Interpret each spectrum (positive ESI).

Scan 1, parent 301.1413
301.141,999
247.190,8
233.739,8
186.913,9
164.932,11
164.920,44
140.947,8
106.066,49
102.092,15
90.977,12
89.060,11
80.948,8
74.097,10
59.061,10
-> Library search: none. Formula: undetermined. Small ions: 106.066 C7H8N+, 89.060 C4H9O2+, 74.097 C4H12N+, 59.061 C2H7N2+. It comes off at 0.2 min.

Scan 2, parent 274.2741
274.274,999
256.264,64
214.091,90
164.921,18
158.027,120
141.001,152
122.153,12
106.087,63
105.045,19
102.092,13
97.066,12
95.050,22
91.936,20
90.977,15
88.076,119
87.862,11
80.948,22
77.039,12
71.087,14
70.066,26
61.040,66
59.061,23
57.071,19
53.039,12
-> Ion formula C16H36NO2+; adduct and structure open. It comes off at 0.2 min.

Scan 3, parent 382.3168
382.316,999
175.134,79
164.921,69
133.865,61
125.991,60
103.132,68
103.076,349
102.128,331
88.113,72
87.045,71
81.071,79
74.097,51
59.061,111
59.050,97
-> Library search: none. Ranked ion formulas (unconfirmed): C20H40N5O2+ 0.09. Small ions: 102.128 C6H16N+, 88.113 C5H14N+, 87.045 C4H7O2+, 81.071 C6H9+, 74.097 C4H12N+, 59.061 C2H7N2+, 59.050 C3H7O+. It comes off at 0.4 min.

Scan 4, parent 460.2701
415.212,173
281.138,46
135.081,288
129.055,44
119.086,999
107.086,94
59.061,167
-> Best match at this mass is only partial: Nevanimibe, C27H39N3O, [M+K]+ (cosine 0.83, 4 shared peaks). Formula: undetermined. Small ions: 119.086 C9H11+, 107.086 C8H11+, 59.061 C2H7N2+. It comes off at 0.4 min.

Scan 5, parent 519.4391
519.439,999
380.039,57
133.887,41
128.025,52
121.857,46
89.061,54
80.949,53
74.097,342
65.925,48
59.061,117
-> Ion formula C31H60NaO4+; adduct and structure open. Another ion of the same compound would help confirm this. It comes off at 0.4 min.

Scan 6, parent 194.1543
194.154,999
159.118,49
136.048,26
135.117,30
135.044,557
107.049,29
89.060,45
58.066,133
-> Likely formula C12H19NO ([M+H]+, ion C12H20NO+). It comes off at 0.5 min.

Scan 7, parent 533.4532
533.451,85 C32H62NaO4+ (precursor)
432.284,60
221.140,107
188.221,50
133.086,386
92.897,51
89.060,999
88.113,561
87.045,231 C4H7O2+
86.910,43
80.948,75
80.055,69
74.097,62
73.029,362 C3H5O2+
58.042,50
-> Ion formula probably C32H62NaO4+. Another ion of the same compound would help confirm this. (p = 0.74). It comes off at 0.6 min.

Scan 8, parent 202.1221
202.123,999 C13H16NO+ (precursor)
175.095,24
174.091,348 C11H12NO+ (C2H4 lost)
119.071,28
116.071,20
102.092,76 C5H12NO+ (C8H4 lost)
101.060,24
100.076,15 C5H10NO+ (C8H6 lost)
83.050,23 C5H7O+ (C8H9N lost)
82.990,18
71.050,55 C4H7O+ (C9H9N lost)
70.066,15 C4H8N+ (C9H8O lost)
62.061,25 C2H8NO+ (C11H8 lost)
-> Likely formula C13H15NO ([M+H]+, ion C13H16NO+). A better scan would help confirm this. (p = 0.77). It comes off at 0.6 min.
Chance of each structure for C13H15NO [M+H]+: 6-ethoxy-2,4-dimethylquinoline, CCOc1ccc2nc(C)cc(C)c2c1: 0.24; none of these: 0.76

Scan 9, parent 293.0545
243.018,82 C6H13O6P2+ (CH6O2 lost)
215.068,343
197.057,300 C6H14O5P+ (CH5O3P lost)
167.047,72 C5H12O4P+ (C2H7O4P lost)
165.031,51 C5H10O4P+ (C2H9O4P lost)
149.036,99 C5H10O3P+ (C2H9O5P lost)
119.070,162 C5H11O3+ (C2H8O5P2 lost)
117.010,87
101.060,135 C5H9O2+ (C2H10O6P2 lost)
97.005,999 CH6O3P+ (C6H13O5P lost)
83.050,234 C5H7O+
78.995,42
71.050,194 C4H7O+
-> Likely formula C7H18O8P2 ([M+H]+, ion C7H19O8P2+). A better scan would help confirm this. (p = 0.87). It comes off at 0.6 min.
Chance of each structure for C7H18O8P2 [M+H]+: CP(=O)(O)OCC(CO)(CO)COP(C)(=O)O: 0.37; none of these: 0.63

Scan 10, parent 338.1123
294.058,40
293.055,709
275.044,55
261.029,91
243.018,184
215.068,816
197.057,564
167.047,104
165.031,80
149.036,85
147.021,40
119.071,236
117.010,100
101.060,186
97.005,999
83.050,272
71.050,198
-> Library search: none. Ranked ion formulas (unconfirmed): C14H22NNaO5P+ 0.26. Mass differences fit C2H7N to 293.055. Small ions: 119.071 C5H11O3+, 71.050 C4H7O+. It comes off at 0.6 min.

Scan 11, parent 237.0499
237.050,999 C6H15NaO6P+ (precursor)
205.024,28 C5H11NaO5P+ (CH4O lost)
159.065,11
128.071,9
118.987,101 CH5NaO3P+ (C5H10O3 lost)
58.066,14
-> Likely formula C6H15O6P ([M+Na]+, ion C6H15NaO6P+). (p = 0.76). It comes off at 0.6 min.

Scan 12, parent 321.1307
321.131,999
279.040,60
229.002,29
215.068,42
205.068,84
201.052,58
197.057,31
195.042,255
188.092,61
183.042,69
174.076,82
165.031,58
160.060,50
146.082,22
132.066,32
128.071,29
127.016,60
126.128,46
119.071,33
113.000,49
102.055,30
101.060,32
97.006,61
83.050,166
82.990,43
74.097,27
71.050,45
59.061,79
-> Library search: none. Formula: undetermined. Small ions: 146.082 C6H12NO3+, 132.066 C5H10NO3+, 126.128 C8H16N+, 119.071 C5H11O3+, 102.055 C4H8NO2+, 83.050 C5H7O+, 74.097 C4H12N+, 71.050 C4H7O+, 59.061 C2H7N2+. It comes off at 0.6 min.

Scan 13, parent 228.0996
228.100,269 C9H14N3O4+ (precursor)
183.042,485 C7H7N2O4+ (C2H7N lost)
182.093,274 C8H12N3O2+ (CH2O2 lost)
169.985,40
165.031,287
156.078,98 C6H10N3O2+ (C3H4O2 lost)
150.066,122 C7H8N3O+ (C2H6O3 lost)
147.020,110
142.087,999 C7H12NO2+ (C2H2N2O2 lost)
132.066,81 C5H10NO3+ (C4H4N2O lost)
127.016,84
124.076,115 C7H10NO+ (C2H4N2O3 lost)
117.010,353
116.144,90
114.067,282 C4H8N3O+ (C5H6O3 lost)
112.896,110
110.072,204 C5H8N3+ (C4H6O4 lost)
102.128,121
97.005,66
83.050,171 C5H7O+ (C4H7N3O3 lost)
82.990,194
71.050,102 C4H7O+ (C5H7N3O3 lost)
70.066,892 C4H8N+ (C5H6N2O4 lost)
60.082,200 C3H10N+ (C6H4N2O4 lost)
58.066,165 C3H8N+ (C6H6N2O4 lost)
55.055,42 C4H7+ (C5H7N3O4 lost)
-> Likely formula C9H13N3O4 ([M+H]+, ion C9H14N3O4+). (p = 0.82). It comes off at 0.7 min.

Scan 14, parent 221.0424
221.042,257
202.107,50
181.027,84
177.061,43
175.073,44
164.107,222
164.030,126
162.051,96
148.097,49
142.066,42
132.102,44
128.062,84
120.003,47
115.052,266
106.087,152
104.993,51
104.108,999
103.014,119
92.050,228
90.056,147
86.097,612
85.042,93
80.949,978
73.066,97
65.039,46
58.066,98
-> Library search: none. Formula: undetermined. Small ions: 90.056 C3H8NO2+, 58.066 C3H8N+. It comes off at 0.7 min.

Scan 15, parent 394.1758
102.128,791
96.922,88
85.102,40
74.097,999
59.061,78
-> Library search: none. Ranked ion formulas (unconfirmed): C22H24N3O4+ 0.48. Small ions: 102.128 C6H16N+, 74.097 C4H12N+, 59.061 C2H7N2+. It comes off at 0.7 min.

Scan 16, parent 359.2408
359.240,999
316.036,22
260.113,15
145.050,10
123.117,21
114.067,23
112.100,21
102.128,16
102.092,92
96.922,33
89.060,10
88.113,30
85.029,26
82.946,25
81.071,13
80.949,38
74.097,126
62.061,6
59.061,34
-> Ion formula C17H36NaO6+; adduct and structure open. Another ion of the same compound would help confirm this. It comes off at 0.7 min.

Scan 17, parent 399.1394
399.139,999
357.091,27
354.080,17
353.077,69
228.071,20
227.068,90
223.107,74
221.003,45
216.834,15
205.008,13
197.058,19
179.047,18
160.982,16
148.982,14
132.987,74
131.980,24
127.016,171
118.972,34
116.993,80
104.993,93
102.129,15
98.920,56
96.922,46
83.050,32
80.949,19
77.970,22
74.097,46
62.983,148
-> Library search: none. Formula: undetermined. Mass differences fit C6H8O6 to 223.107. Small ions: 102.129 C6H16N+, 83.050 C5H7O+, 74.097 C4H12N+. It comes off at 0.7 min.

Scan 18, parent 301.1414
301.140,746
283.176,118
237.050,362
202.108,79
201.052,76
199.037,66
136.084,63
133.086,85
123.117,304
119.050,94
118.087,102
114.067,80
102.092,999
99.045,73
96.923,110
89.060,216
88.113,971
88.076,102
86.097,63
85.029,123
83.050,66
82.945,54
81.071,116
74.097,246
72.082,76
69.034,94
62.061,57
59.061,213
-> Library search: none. Formula: undetermined. Small ions: 123.117 C9H15+, 118.087 C5H12NO2+, 89.060 C4H9O2+, 88.113 C5H14N+, 88.076 C4H10NO+, 86.097 C5H12N+, 85.029 C4H5O2+, 83.050 C5H7O+, 81.071 C6H9+, 74.097 C4H12N+, 72.082 C4H10N+, 69.034 C4H5O+, 62.061 C2H8NO+, 59.061 C2H7N2+. It comes off at 0.7 min.

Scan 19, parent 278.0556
261.029,771 C6H15O7P2+ (NH3 lost)
237.050,245
229.003,633 C5H11O6P2+ (CH7NO lost)
215.068,66
201.052,107
197.057,65
183.042,999
165.031,320 C5H10O4P+ (CH8NO3P lost)
149.024,703
147.021,65 C5H8O3P+ (CH10NO4P lost)
135.021,78 C4H8O3P+ (C2H10NO4P lost)
119.071,70 C5H11O3+ (CH7NO4P2 lost)
117.010,229
101.060,66 C5H9O2+ (CH9NO5P2 lost)
97.005,187 CH6O3P+ (C5H12NO4P lost)
96.922,53
83.050,223 C5H7O+ (CH11NO6P2 lost)
82.990,203 H4O3P+ (C6H14NO4P lost)
71.050,140 C4H7O+
57.071,50 C4H9+
-> Ion formula probably C6H18NO7P2+. (p = 0.52). It comes off at 0.7 min.

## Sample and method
Sample origin: Homo sapiens
Run details: extract: chloroform/methanol (2:1); material: plasma
Dataset: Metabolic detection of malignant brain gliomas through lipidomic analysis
